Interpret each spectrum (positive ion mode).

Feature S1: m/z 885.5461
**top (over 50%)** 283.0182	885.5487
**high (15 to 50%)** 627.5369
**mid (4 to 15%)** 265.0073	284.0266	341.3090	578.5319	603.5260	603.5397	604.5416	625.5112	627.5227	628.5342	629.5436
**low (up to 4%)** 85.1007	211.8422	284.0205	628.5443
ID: Tentative composition C45H83NaO13P+. Confidence 0.64. Retention 14.2 min. CE 15.
Assigned peaks: 85.1007 C6H13+; 885.5487 C45H83NaO13P+ (precursor)

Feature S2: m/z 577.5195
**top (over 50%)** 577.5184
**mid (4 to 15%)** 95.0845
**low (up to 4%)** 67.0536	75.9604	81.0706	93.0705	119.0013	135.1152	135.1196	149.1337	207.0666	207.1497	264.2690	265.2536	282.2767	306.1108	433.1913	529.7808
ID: The ion is C37H69O4+. This scan alone may not settle the call. Retention 14.1 min. CE 15.

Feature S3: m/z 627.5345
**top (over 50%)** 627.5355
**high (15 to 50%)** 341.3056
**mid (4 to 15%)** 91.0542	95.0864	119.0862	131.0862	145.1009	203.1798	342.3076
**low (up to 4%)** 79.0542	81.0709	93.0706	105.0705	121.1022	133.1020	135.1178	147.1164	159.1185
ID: Tentative composition C41H71O4+. Retention 14.3 min. CE 15.
Assigned peaks: 79.0542 C6H7+; 81.0709 C6H9+; 91.0542 C7H7+; 93.0706 C7H9+; 95.0864 C7H11+; 105.0705 C8H9+; 119.0862 C9H11+; 121.1022 C9H13+; 131.0862 C10H11+; 133.1020 C10H13+; 135.1178 C10H15+; 145.1009 C11H13+; 147.1164 C11H15+; 203.1798 C15H23+; 341.3056 C21H41O3+; 627.5355 C41H71O4+ (precursor)

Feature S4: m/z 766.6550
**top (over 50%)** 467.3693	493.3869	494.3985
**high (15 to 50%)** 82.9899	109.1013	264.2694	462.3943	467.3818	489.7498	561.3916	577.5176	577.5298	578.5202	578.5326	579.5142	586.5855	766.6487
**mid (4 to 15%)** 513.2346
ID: Tentative composition C46H88NO7+. This spectrum alone may not be enough to confirm it. Confidence 0.63. Retention 14.1 min. CE 15.
Assigned peaks: 109.1013 C8H13+; 264.2694 C18H34N+; 462.3943 C29H52NO3+; 467.3693 C28H51O5+; 493.3869 C30H53O5+; 494.3985 C26H56NO7+; 577.5176 C37H69O4+; 586.5855 C40H76NO+; 766.6487 C46H88NO7+ (precursor)

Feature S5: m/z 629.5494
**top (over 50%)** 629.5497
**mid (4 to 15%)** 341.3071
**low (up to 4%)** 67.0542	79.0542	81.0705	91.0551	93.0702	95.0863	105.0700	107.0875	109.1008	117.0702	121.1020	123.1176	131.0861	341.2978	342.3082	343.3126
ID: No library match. Formula: undetermined. Retention 14.2 min. CE 15.

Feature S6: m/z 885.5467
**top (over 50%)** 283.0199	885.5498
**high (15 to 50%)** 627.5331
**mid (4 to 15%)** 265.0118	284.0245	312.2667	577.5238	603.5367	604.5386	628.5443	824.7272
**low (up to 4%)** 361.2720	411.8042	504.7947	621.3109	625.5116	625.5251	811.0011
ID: Likely the lipid PI 36:2 (C45H83O13P, [M+Na]+). Confidence 0.88. Retention 14.1 min. CE 15.

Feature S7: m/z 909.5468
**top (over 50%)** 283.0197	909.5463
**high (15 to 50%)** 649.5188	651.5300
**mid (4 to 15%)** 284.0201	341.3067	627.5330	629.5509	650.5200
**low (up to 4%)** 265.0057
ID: C47H83NaO13P+; most likely C47H83O13P as [M+Na]+. No structure assigned. Class: Glycerophospholipids. This scan alone may not settle the call. Confidence 0.86. Retention 14.0 min. CE 15.
Assigned peaks: 341.3067 C21H41O3+; 909.5463 C47H83NaO13P+ (precursor)

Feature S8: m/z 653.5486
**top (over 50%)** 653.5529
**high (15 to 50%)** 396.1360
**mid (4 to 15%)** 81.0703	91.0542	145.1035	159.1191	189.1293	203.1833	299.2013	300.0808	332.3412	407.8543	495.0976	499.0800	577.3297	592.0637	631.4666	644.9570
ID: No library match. Formula: undetermined. Retention 14.2 min. CE 15.

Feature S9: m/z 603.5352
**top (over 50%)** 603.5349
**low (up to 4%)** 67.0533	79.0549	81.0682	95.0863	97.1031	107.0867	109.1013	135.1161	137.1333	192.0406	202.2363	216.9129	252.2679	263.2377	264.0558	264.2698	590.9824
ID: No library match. Formula: undetermined. Retention 14.2 min. CE 15.

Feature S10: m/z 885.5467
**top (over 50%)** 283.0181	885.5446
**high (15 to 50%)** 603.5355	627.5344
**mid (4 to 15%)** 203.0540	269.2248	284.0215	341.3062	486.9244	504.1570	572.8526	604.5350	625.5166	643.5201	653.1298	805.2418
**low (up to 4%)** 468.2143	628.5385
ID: Likely the lipid PI 36:2 (C45H83O13P, [M+Na]+). Confidence 0.88. Retention 14.0 min. CE 15.
Assigned peaks: 341.3062 C21H41O3+; 885.5446 C45H83NaO13P+ (precursor)

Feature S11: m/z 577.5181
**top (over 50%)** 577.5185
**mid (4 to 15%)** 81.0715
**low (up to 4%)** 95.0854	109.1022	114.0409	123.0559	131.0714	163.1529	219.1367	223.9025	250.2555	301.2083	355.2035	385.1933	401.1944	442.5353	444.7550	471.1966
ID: Tentative composition C37H69O4+. This scan alone may not settle the call. Retention 14.3 min. CE 15.

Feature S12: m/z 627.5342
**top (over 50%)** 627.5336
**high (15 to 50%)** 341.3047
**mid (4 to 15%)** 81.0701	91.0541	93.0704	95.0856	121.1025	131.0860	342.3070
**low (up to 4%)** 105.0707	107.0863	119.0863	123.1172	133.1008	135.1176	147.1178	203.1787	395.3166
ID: Tentative composition C41H71O4+. Retention 14.2 min. CE 15.
Assigned peaks: 81.0701 C6H9+; 91.0541 C7H7+; 93.0704 C7H9+; 95.0856 C7H11+; 105.0707 C8H9+; 107.0863 C8H11+; 119.0863 C9H11+; 121.1025 C9H13+; 123.1172 C9H15+; 131.0860 C10H11+; 133.1008 C10H13+; 135.1176 C10H15+; 147.1178 C11H15+; 203.1787 C15H23+; 341.3047 C21H41O3+; 395.3166 C24H43O4+; 627.5336 C41H71O4+ (precursor)

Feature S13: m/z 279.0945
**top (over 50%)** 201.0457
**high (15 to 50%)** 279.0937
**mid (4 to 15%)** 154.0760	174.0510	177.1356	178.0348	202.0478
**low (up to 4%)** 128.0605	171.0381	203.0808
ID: C18H16OP+; most likely C18H15OP as [M+H]+. No structure assigned. Class: Benzene and substituted derivatives. This scan alone may not settle the call. Confidence 0.93. Retention 14.1 min. CE 15.
Chance of each structure for C18H15OP [M+H]+: Triphenylphosphine oxide, O=P(c1ccccc1)(c1ccccc1)c1ccccc1 (0.10); something else (0.90)
Assigned peaks: 201.0457 C12H10OP+ loss of C6H6; 279.0937 C18H16OP+ (precursor)

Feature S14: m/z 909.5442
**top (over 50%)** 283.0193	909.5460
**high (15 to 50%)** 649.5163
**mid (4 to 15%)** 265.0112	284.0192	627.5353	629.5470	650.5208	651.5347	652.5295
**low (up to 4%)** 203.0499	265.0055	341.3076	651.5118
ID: C47H83NaO13P+; most likely C47H83O13P as [M+Na]+. No structure assigned. Class: Glycerophospholipids. Confidence 0.87. Retention 14.2 min. CE 15.

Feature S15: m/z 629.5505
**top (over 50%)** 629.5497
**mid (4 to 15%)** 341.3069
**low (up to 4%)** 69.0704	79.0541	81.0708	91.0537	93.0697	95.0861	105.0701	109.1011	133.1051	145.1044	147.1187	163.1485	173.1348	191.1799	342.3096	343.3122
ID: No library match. Formula: undetermined. Retention 14.0 min. CE 15.

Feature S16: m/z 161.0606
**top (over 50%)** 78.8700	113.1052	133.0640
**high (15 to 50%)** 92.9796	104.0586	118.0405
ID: Tentative composition C10H9O2+. This scan alone may not settle the call. Some main peaks are unassigned, so the spectrum may be mixed. Retention 14.3 min. CE 15.

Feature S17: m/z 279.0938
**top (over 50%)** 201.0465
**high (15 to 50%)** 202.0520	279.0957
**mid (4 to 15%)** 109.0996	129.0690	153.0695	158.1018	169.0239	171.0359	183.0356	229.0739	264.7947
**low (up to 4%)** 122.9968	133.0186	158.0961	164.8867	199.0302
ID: Tentatively Triphenylphosphine oxide, O=P(c1ccccc1)(c1ccccc1)c1ccccc1 (C18H15OP, [M+H]+). Class: Benzene and substituted derivatives. Confidence 0.68. Retention 14.3 min. CE 15.
Chance of each structure for C18H15OP [M+H]+: Triphenylphosphine oxide, O=P(c1ccccc1)(c1ccccc1)c1ccccc1 (0.68); something else (0.32)
Assigned peaks: 201.0465 C12H10OP+ loss of C6H6

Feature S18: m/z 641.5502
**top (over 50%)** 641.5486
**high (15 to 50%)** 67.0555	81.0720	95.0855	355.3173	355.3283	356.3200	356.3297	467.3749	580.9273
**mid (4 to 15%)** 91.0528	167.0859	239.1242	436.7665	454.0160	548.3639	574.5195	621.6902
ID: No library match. Formula: undetermined. Retention 14.2 min. CE 15.

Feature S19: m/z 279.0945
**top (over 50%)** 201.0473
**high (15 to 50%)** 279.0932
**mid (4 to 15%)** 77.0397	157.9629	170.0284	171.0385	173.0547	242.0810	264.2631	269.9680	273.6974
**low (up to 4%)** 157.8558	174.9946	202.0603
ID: Tentatively Triphenylphosphine oxide, O=P(c1ccccc1)(c1ccccc1)c1ccccc1 (C18H15OP, [M+H]+). Class: Benzene and substituted derivatives. Confidence 0.62. Retention 14.1 min. CE 15.
Chance of each structure for C18H15OP [M+H]+: Triphenylphosphine oxide, O=P(c1ccccc1)(c1ccccc1)c1ccccc1 (0.62); something else (0.38)
Assigned peaks: 201.0473 C12H10OP+ loss of C6H6; 279.0932 C18H16OP+ (precursor)

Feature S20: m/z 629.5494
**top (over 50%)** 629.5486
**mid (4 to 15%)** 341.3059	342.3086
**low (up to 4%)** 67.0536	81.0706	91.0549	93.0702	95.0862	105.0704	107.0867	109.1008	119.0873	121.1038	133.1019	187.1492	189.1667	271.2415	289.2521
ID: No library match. Ranked ion formulas (unconfirmed): C41H73O4+, score 0.67. The first would be C41H72O4 as [M+H]+. Assuming C41H73O4+: assigned ions: 341.3059 C21H41O3+, 289.2521 C20H33O+, 271.2415 C20H31+, 187.1492 C14H19+, 133.1019 C10H13+, 109.1008 C8H13+, 107.0867 C8H11+, 105.0704 C8H9+, 95.0862 C7H11+, 93.0702 C7H9+, 91.0549 C7H7+, 81.0706 C6H9+, 67.0536 C5H7+. Retention 14.2 min. CE 15.

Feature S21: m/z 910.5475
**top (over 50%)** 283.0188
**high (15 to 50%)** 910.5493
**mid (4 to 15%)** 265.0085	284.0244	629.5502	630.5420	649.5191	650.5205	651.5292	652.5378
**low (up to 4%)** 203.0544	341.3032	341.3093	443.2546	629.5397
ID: Likely the lipid PI 38:4 (C47H83O13P, [M+Na]+). What was isolated is the M+1 isotope of that ion. Confidence 0.86. Retention 14.2 min. CE 15.

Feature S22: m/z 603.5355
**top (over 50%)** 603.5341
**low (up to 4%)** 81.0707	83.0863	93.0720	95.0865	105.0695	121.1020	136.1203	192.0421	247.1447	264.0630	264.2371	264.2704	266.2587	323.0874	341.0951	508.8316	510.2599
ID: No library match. Formula: undetermined. Retention 14.0 min. CE 15.

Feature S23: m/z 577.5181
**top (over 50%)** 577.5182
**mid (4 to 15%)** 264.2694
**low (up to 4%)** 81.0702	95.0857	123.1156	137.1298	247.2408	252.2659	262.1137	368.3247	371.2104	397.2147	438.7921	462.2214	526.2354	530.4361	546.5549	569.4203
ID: Tentative composition C37H69O4+. This scan alone may not settle the call. Retention 14.3 min. CE 15.

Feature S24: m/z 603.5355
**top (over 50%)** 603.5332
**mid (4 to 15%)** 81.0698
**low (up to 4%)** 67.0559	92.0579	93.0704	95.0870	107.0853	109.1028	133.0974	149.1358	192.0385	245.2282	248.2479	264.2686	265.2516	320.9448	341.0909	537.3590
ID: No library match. Formula: undetermined. Retention 14.0 min. CE 15.

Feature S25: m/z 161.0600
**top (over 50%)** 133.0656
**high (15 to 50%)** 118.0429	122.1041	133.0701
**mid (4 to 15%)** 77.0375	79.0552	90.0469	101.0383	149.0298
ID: [M+H-H2O]+ of C10H10O3, probably 4-Methoxycinnamic acid, COc1ccc(C=CC(=O)O)cc1. This scan alone may not settle the call. Confidence 0.75. Retention 14.1 min. CE 15.
Chance of each structure for C10H10O3 [M+H-H2O]+: 4-Methoxycinnamic acid, COc1ccc(C=CC(=O)O)cc1 (0.75); 3-Methoxycinnamic acid, COc1cccc(C=CC(=O)O)c1 (0.03); something else (0.22)
Assigned peaks: 77.0375 C6H5+ phenyl; 79.0552 C6H7+ loss of C4H2O2; 101.0383 C8H5+ loss of C2H4O2; 133.0656 C9H9O+ loss of CO

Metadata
Instrument: Waters SYNAPT G2-S
